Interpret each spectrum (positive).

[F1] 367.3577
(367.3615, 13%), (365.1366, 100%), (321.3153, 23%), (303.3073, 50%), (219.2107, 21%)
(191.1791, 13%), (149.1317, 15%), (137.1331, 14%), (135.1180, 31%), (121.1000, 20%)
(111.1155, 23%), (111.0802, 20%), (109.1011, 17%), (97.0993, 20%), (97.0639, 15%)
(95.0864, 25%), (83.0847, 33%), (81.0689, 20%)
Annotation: Losses from the precursor: C2H6O to 321.3153. Low-mass fragments fit 111.0802 C7H11O+, 109.1011 C8H13+. Eluted at 585 s.

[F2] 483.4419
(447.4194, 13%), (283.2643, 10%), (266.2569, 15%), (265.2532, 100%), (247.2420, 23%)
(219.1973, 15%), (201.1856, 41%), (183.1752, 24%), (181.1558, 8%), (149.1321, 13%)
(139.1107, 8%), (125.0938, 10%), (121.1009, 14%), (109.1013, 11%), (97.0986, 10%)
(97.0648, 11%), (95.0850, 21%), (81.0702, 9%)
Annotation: Tentatively 12-dodecanoyloxyoctadecanoic acid, CCCCCCCCCCCC(=O)OC(CCCCCC)CCCCCCCCCCC(=O)O or a related isomer (C30H58O4, [M+H]+). Likely class: Fatty Acyls. Estimated probability 0.52. Eluted at 575 s.
Peak assignments: 447.4194 C30H55O2+ (2 H2O lost); 265.2532 C18H33O+; 247.2420 C18H31+; 201.1856 C12H25O2+; 183.1752 C12H23O+; 149.1321 C11H17+; 139.1107 C9H15O+; 121.1009 C9H13+; 109.1013 C8H13+; 97.0648 C6H9O+; 95.0850 C7H11+; 81.0702 C6H9+
Structure candidates for C30H58O4 [M+H]+, most likely first: 0.10 FAHFA 30:0, CCCCCCCCCCCC(=O)OC(CCCCCCCCC)CCCCCCCC(=O)O; 0.10 12-dodecanoyloxyoctadecanoic acid, CCCCCCCCCCCC(=O)OC(CCCCCC)CCCCCCCCCCC(=O)O; 0.04 10-dodecanoyloxyoctadecanoic acid, CCCCCCCCCCCC(=O)OC(CCCCCCCC)CCCCCCCCC(=O)O; 0.76 none of these

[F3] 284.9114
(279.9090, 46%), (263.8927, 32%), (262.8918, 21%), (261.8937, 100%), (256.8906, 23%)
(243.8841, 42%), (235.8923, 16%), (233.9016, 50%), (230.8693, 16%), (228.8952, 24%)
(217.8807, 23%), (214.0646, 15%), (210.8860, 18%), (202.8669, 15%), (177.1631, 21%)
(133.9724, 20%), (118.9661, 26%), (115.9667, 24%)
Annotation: Reads as inorganic or metal-containing ion. Estimated probability 0.65. Eluted at 571 s.

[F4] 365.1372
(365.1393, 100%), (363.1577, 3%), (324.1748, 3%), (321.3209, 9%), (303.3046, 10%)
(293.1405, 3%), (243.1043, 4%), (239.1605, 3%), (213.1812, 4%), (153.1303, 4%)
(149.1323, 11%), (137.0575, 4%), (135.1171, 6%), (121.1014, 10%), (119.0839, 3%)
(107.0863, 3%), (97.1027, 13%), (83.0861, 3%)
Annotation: Low-mass fragments fit 149.1323 C11H17+, 135.1171 C10H15+, 121.1014 C9H13+. Eluted at 583 s.

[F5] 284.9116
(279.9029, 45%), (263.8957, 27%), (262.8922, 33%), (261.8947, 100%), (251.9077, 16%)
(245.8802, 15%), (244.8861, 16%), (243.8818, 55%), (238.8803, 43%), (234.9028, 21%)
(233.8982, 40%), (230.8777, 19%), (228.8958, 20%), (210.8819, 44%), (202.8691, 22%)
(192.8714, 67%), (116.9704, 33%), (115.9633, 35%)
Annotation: Reads as inorganic or metal-containing ion. Estimated probability 0.65. Eluted at 581 s.

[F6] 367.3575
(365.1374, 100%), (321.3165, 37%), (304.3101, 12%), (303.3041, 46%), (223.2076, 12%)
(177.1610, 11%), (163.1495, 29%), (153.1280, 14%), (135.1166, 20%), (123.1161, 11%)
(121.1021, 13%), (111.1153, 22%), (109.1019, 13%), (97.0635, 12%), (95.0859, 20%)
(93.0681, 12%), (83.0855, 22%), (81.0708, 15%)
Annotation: Ion formula C24H47O2+; adduct and structure open. Eluted at 587 s.

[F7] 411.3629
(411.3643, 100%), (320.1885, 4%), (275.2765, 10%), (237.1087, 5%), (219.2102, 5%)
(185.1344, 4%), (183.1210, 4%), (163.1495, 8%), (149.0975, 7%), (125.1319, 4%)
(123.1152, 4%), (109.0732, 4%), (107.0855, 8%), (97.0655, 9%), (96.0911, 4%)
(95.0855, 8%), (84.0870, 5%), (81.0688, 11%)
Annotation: Ion formula probably C29H47O+. This scan alone may not settle the call. Eluted at 576 s.

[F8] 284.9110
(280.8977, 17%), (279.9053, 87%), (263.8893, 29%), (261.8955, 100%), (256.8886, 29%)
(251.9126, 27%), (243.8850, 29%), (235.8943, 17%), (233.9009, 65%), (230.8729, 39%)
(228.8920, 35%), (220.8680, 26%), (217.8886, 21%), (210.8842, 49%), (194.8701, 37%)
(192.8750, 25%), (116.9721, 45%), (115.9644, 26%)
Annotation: Reads as inorganic or metal-containing ion. Estimated probability 0.65. Eluted at 583 s.

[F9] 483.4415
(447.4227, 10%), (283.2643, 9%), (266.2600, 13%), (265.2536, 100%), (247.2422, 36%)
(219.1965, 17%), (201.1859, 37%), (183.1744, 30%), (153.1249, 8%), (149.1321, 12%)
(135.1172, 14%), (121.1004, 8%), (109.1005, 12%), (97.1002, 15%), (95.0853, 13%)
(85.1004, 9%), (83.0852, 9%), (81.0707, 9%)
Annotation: Ion formula C30H59O4+; adduct and structure open. Eluted at 576 s.

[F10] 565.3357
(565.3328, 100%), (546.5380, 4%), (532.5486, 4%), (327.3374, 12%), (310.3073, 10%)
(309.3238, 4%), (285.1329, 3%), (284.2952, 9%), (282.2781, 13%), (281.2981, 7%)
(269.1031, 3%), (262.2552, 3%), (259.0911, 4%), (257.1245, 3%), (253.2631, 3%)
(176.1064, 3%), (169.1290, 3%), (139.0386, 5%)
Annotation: Low-mass fragments fit 139.0386 C7H7O3+. Eluted at 578 s.

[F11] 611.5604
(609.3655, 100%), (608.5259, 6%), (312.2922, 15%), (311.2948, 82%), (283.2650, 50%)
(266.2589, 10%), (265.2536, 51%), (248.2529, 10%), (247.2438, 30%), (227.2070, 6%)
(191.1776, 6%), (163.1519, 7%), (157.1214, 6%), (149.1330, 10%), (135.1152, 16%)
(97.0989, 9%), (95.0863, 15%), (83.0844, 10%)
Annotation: Ion formula probably C38H75O5+. Another ion of the same compound would help confirm this. Eluted at 572 s.

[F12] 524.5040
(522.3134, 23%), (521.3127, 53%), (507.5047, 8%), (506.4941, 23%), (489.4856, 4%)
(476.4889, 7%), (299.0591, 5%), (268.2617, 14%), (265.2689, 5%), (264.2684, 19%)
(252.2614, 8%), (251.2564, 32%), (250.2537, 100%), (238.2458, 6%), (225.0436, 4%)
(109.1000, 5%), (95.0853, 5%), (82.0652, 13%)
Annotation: Ion C33H66NO3+, likely [M+H]+ of C33H65NO3; structure open. This scan alone may not settle the call. Estimated probability 0.86. Eluted at 574 s.
Peak assignments: 506.4941 C33H64NO2+ (H2O lost); 264.2684 C18H34N+; 250.2537 C17H32N+; 95.0853 C7H11+; 82.0652 C5H8N+

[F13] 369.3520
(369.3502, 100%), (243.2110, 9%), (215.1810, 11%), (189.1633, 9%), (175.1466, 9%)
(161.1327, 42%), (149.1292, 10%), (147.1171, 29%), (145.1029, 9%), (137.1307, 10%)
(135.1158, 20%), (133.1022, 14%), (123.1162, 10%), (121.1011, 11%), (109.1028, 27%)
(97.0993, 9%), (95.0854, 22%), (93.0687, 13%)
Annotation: Ion formula C27H45+; adduct and structure open. Eluted at 572 s.

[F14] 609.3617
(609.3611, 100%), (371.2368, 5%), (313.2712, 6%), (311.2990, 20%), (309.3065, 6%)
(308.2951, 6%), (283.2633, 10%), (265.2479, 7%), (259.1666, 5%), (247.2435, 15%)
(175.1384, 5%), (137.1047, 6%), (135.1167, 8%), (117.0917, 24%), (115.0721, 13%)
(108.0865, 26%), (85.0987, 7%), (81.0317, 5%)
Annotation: Low-mass fragments fit 135.1167 C10H15+. Eluted at 577 s.

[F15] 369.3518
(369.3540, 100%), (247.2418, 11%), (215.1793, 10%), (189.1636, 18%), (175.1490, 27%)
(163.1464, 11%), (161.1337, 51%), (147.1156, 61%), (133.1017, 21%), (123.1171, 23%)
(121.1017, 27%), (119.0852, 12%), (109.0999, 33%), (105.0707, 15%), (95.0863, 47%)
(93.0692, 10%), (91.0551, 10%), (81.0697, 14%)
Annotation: Low-mass fragments fit 123.1171 C9H15+, 119.0852 C9H11+, 81.0697 C6H9+. Eluted at 571 s.

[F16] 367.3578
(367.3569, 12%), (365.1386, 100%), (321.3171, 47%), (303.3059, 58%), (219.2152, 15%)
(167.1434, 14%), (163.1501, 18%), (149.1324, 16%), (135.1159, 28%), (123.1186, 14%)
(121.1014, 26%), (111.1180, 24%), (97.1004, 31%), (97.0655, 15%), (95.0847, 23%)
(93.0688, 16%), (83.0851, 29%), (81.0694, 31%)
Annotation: Ion formula C24H47O2+; adduct and structure open. Eluted at 586 s.

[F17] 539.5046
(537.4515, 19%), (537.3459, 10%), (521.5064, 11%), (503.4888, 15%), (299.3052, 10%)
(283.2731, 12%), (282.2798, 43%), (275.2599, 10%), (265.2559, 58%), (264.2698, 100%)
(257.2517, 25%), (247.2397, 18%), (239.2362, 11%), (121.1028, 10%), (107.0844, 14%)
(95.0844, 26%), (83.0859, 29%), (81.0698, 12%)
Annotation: Ion formula C34H67O4+; adduct and structure open. This scan alone may not settle the call. Much of the strong signal is not assigned to this ion. Eluted at 586 s.

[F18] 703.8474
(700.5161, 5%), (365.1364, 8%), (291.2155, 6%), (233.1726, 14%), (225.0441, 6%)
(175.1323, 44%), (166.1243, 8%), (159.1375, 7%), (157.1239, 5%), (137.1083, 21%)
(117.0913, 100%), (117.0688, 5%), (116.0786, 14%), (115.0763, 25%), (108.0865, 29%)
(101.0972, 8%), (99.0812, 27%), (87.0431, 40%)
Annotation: Low-mass fragments fit 159.1375 C9H19O2+, 117.0913 C6H13O2+. Eluted at 580 s.

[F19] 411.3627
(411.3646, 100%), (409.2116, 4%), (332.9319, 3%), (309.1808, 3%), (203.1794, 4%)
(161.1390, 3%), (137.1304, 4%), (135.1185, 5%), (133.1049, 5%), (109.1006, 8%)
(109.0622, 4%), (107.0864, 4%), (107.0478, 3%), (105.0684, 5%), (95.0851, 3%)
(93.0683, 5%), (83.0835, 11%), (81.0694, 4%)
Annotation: Low-mass fragments fit 95.0851 C7H11+, 81.0694 C6H9+. Eluted at 579 s.

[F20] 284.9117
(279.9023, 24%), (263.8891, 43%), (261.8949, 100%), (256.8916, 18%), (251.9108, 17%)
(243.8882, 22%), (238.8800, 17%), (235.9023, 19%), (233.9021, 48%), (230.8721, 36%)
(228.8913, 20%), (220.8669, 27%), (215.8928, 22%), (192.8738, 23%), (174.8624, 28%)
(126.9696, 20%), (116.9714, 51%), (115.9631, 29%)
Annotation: Reads as inorganic or metal-containing ion. Estimated probability 0.65. Eluted at 582 s.

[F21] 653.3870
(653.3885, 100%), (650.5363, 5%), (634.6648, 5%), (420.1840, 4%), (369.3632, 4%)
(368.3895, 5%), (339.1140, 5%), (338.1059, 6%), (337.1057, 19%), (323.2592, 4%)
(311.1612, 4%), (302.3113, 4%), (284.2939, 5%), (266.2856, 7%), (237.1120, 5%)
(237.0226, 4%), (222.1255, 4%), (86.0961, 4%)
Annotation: Low-mass fragments fit 86.0961 C5H12N+. Eluted at 573 s.

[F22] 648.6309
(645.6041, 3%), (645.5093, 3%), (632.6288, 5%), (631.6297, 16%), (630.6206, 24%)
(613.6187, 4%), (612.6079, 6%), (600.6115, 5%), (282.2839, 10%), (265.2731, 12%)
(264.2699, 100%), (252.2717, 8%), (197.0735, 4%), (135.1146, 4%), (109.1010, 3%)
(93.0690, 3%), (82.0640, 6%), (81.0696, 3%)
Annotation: Ion formula C42H82NO3+; adduct and structure open. This scan alone may not settle the call. Eluted at 584 s.

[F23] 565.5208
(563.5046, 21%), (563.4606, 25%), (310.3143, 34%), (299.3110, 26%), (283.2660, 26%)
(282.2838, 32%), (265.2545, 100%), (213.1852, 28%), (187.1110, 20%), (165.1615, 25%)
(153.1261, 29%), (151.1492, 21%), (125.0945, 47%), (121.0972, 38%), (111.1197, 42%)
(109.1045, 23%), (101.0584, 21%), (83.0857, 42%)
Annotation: Ion formula C36H69O4+; adduct and structure open. This scan alone may not settle the call. Eluted at 572 s.

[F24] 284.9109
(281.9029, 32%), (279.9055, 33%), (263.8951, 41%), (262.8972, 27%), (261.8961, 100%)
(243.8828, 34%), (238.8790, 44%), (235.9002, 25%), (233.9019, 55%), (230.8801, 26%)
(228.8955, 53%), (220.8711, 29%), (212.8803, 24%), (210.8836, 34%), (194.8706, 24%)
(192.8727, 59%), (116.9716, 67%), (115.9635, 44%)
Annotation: Reads as inorganic or metal-containing ion. Estimated probability 0.80. Eluted at 582 s.

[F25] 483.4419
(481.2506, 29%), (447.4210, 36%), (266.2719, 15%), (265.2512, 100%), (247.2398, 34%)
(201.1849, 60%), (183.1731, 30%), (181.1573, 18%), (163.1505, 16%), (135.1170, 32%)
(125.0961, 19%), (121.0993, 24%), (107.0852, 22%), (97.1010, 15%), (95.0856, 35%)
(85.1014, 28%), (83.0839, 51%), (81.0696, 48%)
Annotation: Ion formula probably C30H59O4+. Eluted at 574 s.

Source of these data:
Source: Homo sapiens
Instrument: maXis
This injection: extract: ethanol extraction; recent antibiotic use: <1 week; material: stool
Data set: CMI - UVA Fecal Metabolomics 10.11.2018
